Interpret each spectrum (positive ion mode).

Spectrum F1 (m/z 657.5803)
91.0543 20.5% (C7H7+), 93.0699 66.1% (C7H9+), 95.0855 95.8% (C7H11+), 97.1012 31.4% (C7H13+), 105.0698 17.2% (C8H9+), 107.0855 39.7% (C8H11+), 109.1011 59.0% (C8H13+), 111.1168 12.7% (C8H15+), 119.0854 11.4% (C9H11+), 121.1011 45.5% (C9H13+),
123.1168 28.6% (C9H15+), 131.0852 10.0% (C10H11+), 133.1010 11.2% (C10H13+), 135.1167 35.9% (C10H15+), 137.1323 13.4% (C10H17+), 145.1009 9.2% (C11H13+), 149.1322 12.4% (C11H17+), 205.1945 20.0% (C15H25+), 266.2839 100.0%, 267.2868 32.8%,
299.2732 8.5% (C22H35+), 657.5802 82.8% (C43H77O4+ (precursor))
What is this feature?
Tentative composition C43H77O4+. A better scan would help confirm this. (p = 0.85). Retention 55.6 min.

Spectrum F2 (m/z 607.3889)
383.1398 2.0%, 439.2032 21.3% (C26H32O4P+ (C12H24 lost)), 495.2654 100.0% (C30H40O4P+ (C8H16 lost)), 551.3284 27.5% (C34H48O4P+ (C4H8 lost)), 607.3898 2.7% (C38H56O4P+ (precursor))
Annotation?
Likely formula C38H55O4P ([M+H]+, ion C38H56O4P+). Likely class: Organic phosphoric acids and derivatives. (p = 0.88). Retention 56.0 min.
Structure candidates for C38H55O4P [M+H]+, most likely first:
  CC(C)(C)c1ccc(OP(=O)(Oc2ccc(C(C)(C)C)cc2C(C)(C)C)Oc2ccc(C(C)(C)C)cc2C(C)(C)C)cc1 (in silico) 0.16
  (2-tert-butylphenyl) bis(2,4-ditert-butylphenyl) phosphate, CC(C)(C)c1ccc(OP(=O)(Oc2ccccc2C(C)(C)C)Oc2ccc(C(C)(C)C)cc2C(C)(C)C)c(C(C)(C)C)c1 0.04
  none of these 0.80

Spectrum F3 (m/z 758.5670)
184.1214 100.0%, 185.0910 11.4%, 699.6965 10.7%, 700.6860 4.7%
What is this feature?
Tentative composition C42H81NO8P+. A better scan would help confirm this. Much of the strong signal is not assigned to this ion. Retention 55.7 min.

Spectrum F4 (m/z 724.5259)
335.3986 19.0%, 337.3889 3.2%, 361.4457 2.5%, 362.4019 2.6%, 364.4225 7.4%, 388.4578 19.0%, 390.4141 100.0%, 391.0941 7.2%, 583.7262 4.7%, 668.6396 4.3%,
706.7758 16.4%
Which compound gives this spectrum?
Tentative composition C41H75NO7P+. Much of the strong signal is not assigned to this ion. Retention 55.5 min.

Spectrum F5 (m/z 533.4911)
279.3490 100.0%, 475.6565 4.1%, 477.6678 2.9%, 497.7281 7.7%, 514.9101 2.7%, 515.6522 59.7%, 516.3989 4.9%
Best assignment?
Ion formula C35H65O3+; adduct and structure open. A better scan would help confirm this. Much of the strong signal is not assigned to this ion. Retention 55.7 min.

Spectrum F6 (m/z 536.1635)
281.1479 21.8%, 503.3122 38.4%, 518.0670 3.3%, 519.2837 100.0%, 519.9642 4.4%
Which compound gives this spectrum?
Reads as siloxane background ion. A better scan would help confirm this. (p = 0.93). Retention 56.0 min.

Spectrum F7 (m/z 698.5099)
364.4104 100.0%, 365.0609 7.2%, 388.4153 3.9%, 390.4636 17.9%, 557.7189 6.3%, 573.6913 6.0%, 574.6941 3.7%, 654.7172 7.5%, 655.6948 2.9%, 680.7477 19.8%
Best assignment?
Ion formula C39H73NO7P+; adduct and structure open. A better scan would help confirm this. Much of the strong signal is not assigned to this ion. Retention 55.7 min.

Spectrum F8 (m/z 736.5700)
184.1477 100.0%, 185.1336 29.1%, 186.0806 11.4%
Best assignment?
Tentative composition C43H78NO8+. A better scan would help confirm this. Much of the strong signal is not assigned to this ion. Retention 55.9 min.

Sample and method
Source: Homo sapiens
Instrument: LTQ Orbitrap Velos
Treatment: mock infection
Time: 12 h
Material: primary human airway epithelial cells
Method: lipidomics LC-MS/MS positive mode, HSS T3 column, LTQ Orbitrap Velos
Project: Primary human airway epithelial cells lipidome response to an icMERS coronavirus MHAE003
